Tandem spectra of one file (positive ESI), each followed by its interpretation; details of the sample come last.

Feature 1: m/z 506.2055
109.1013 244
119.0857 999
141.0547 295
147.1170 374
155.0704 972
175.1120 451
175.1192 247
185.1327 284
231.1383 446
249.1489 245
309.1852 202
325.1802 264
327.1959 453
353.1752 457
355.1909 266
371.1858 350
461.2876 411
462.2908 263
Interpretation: Fragments with one fitting formula: 155.0704 C8H11O3+, 147.1170 C11H15+, 141.0547 C7H9O3+, 119.0857 C9H11+, 109.1013 C8H13+. Eluted at 163 s.

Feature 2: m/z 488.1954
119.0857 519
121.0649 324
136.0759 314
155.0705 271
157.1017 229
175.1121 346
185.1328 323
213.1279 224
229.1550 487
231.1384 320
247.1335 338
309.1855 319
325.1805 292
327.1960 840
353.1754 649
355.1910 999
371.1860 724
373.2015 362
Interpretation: Best ion formula, uncertain: C22H34NO9S+. This ion alone may not settle the call. Eluted at 164 s.
Assigned peaks: 119.0857: C9H11+ | 121.0649: C8H9O+ | 155.0705: C8H11O3+ | 157.1017: C12H13+ | 175.1121: C12H15O+ | 185.1328: C14H17+ | 213.1279: C15H17O+ | 231.1384: C15H19O2+ | 247.1335: C15H19O3+ | 309.1855: C21H25O2+ | 325.1805: C21H25O3+ | 327.1960: C21H27O3+

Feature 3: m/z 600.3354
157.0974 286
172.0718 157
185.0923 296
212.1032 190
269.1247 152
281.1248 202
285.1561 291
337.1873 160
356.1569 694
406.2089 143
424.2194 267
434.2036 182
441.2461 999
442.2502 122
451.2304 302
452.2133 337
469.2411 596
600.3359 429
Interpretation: Fragments with one fitting formula: 172.0718 C6H10N3O3+, 157.0974 C7H13N2O2+. Eluted at 165 s.

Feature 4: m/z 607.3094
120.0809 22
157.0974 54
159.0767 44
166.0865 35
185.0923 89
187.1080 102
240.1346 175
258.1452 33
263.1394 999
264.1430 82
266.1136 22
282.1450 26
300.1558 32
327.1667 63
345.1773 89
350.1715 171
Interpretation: Fragments with one fitting formula: 157.0974 C7H13N2O2+. Ranked ion formulas (unconfirmed): C28H43N6O9+ (score 0.18, explains 100%). Eluted at 165 s.

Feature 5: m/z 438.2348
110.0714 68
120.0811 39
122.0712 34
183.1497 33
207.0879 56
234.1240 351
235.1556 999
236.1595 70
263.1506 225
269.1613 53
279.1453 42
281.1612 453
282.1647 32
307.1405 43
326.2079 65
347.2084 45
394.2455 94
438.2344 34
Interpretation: Best ion formula, uncertain: C20H32N5O6+. Eluted at 166 s.
Assigned peaks: 110.0714: C5H8N3+ | 207.0879: C9H11N4O2+ | 234.1240: C12H16N3O2+ | 235.1556: C12H19N4O+ | 263.1506: C13H19N4O2+ | 269.1613: C12H21N4O3+ | 279.1453: C13H19N4O3+ | 281.1612: C13H21N4O3+ | 307.1405: C14H19N4O4+ | 326.2079: C16H28N3O4+ | 347.2084: C18H27N4O3+ | 394.2455: C19H32N5O4+ | 438.2344: C20H32N5O6+ precursor

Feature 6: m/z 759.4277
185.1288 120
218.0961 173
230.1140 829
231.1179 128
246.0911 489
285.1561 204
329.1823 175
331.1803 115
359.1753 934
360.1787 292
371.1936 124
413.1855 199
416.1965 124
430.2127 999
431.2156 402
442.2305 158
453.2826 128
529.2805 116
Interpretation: Unknown. Eluted at 167 s.

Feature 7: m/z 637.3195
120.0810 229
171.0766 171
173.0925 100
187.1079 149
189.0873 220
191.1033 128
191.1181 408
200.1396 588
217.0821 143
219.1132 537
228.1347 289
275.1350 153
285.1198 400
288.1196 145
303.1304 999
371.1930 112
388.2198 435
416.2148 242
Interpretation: Best ion formula, uncertain: C29H45N6O10+. Eluted at 167 s.
Assigned peaks: 120.0810: C8H10N+ | 171.0766: C7H11N2O3+ | 173.0925: C7H13N2O3+ | 187.1079: C8H15N2O3+ | 189.0873: C7H13N2O4+ | 191.1181: C11H15N2O+ | 200.1396: C9H18N3O2+ | 217.0821: C8H13N2O5+ | 219.1132: C12H15N2O2+ | 228.1347: C10H18N3O3+ | 275.1350: C10H19N4O5+ | 285.1198: C11H17N4O5+ | 288.1196: C11H18N3O6+ | 303.1304: C11H19N4O6+ | 388.2198: C16H30N5O6+ | 416.2148: C17H30N5O7+
Ranked candidates for C29H44N6O10 [M+H]+: 4% CC(C)CC(NC(=O)C(Cc1ccccc1)NC(=O)C(C)NC(=O)C(C)NC(=O)C(NC(=O)C(N)CC(=O)O)C(C)O)C(=O)O | 4% CC(C)CC(NC(=O)C(Cc1ccccc1)NC(=O)C(C)NC(=O)C(C)NC(=O)C(CC(=O)O)NC(=O)C(N)CCO)C(=O)O | 3% CNC(C)(C)C(=O)NC(CCC(=O)O)C(=O)NCC(=O)NC(C(=O)NC(Cc1ccccc1)C(=O)NC(C=O)C(C)O)C(C)O | 89% something else

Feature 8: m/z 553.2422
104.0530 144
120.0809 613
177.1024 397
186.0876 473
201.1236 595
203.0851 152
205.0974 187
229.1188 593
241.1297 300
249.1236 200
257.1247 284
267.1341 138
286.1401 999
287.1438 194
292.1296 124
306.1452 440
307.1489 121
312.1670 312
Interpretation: Fragments with one fitting formula: 120.0809 C8H10N+. Eluted at 168 s.

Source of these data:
Species: Lysobacter sp. YR284
MS platform: Q Exactive
Material: culture supernatant
Method: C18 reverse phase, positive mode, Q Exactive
Extract: methanol-water (1:1)
Strain: Lysobacter sp. YR284
Medium: R2A
Project: Populus trees 153 microbial isolates
Keywords: Populus tree, Plant-microbiome
Accession: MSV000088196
